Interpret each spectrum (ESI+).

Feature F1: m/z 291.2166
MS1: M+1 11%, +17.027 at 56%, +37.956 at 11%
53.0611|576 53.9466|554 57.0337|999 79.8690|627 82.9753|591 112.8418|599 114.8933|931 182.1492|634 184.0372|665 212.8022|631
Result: Ion formula probably C15H31O5+. This scan alone may not settle the call. Some main peaks are unassigned, so the spectrum may be mixed. It comes off at 1376 s. Energy setting: 35.

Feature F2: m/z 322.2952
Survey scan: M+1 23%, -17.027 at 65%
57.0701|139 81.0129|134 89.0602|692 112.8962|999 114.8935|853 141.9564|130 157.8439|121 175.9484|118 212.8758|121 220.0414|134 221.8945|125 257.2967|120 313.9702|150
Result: Unassigned. It comes off at 1371 s. Energy setting: 35.

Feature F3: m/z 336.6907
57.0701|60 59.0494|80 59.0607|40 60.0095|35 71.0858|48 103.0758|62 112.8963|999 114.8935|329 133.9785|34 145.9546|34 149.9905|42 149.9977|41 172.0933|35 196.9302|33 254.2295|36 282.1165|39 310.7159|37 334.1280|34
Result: Reads as inorganic or metal-containing ion. (p = 0.80). It comes off at 1373 s. Energy setting: 35.

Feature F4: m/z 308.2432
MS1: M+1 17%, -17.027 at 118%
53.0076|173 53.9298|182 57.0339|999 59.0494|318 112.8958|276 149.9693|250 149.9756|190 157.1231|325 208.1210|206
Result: Ion formula probably C15H34NO5+. This scan alone may not settle the call. (p = 0.83). It comes off at 1370 s. Energy setting: 35.
Annotated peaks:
57.0339: C3H5O+
59.0494: C3H7O+
157.1231: C9H17O2+ (C6H17NO3 lost)

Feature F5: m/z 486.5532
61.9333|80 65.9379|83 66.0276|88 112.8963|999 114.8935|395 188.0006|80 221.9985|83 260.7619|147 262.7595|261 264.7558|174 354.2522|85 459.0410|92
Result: Reads as inorganic or metal-containing ion. (p = 0.80). It comes off at 1371 s. Energy setting: 35.

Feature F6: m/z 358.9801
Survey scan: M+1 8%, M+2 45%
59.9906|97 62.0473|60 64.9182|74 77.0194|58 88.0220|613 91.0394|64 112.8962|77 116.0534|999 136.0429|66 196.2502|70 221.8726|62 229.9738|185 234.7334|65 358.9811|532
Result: Probably not a sample metabolite as such: aluminium adduct ion, AlC15H8O7S+. (p = 0.62). It comes off at 1373 s. Energy setting: 35.

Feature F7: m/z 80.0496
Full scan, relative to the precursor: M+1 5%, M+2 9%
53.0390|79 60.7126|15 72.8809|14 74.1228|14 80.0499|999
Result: The ion is C5H6N+. This scan alone may not settle the call. (p = 0.97). It comes off at 1372 s. Energy setting: 35.
Annotated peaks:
53.0390: C4H5+ (HCN lost)
80.0499: precursor

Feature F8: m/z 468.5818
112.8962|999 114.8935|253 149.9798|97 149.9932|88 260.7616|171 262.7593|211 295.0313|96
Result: Reads as inorganic or metal-containing ion. (p = 0.80). It comes off at 1375 s. Energy setting: 35.

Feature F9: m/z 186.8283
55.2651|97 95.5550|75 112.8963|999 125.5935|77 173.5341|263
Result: Reads as inorganic or metal-containing ion. This scan alone may not settle the call. (p = 0.78). It comes off at 1376 s. Energy setting: 35.

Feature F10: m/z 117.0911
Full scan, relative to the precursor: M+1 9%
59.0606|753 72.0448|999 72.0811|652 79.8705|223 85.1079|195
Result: The ion is C6H13O2+. May be an in-source fragment. Some main peaks are unassigned, so the spectrum may be mixed. It comes off at 1375 s. Energy setting: 35.

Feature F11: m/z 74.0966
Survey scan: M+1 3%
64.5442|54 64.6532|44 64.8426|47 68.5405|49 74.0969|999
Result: Ion formula probably C4H12N+. This scan alone may not settle the call. It comes off at 1373 s. Energy setting: 35.

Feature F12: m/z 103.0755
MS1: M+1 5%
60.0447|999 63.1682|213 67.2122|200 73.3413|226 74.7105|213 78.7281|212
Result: The ion is C5H11O2+. This scan alone may not settle the call. Some main peaks are unassigned, so the spectrum may be mixed. It comes off at 1371 s. Energy setting: 35.

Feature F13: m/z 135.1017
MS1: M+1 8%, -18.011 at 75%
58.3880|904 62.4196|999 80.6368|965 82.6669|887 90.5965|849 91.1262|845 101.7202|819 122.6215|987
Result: The ion is C6H15O3+. This scan alone may not settle the call. Some main peaks are unassigned, so the spectrum may be mixed. It comes off at 1374 s. Energy setting: 35.

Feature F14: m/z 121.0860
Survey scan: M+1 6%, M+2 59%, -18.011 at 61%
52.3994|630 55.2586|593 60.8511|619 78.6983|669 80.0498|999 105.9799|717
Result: Ion formula probably C5H13O3+. This scan alone may not settle the call. Some main peaks are unassigned, so the spectrum may be mixed. It comes off at 1375 s. Energy setting: 35.

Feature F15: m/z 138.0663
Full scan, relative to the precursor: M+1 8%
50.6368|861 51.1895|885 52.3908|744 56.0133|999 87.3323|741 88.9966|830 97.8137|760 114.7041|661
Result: The ion is C6H8N3O+. This scan alone may not settle the call. Some main peaks are unassigned, so the spectrum may be mixed. It comes off at 1374 s. Energy setting: 35.

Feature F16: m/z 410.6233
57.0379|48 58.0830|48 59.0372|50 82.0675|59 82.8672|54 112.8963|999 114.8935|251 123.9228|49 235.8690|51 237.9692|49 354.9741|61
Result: Reads as inorganic or metal-containing ion. (p = 0.65). It comes off at 1370 s. Energy setting: 35.

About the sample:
Sample origin: Vibrio cholerae
MS platform: Thermo Fusion Orbitrap
Study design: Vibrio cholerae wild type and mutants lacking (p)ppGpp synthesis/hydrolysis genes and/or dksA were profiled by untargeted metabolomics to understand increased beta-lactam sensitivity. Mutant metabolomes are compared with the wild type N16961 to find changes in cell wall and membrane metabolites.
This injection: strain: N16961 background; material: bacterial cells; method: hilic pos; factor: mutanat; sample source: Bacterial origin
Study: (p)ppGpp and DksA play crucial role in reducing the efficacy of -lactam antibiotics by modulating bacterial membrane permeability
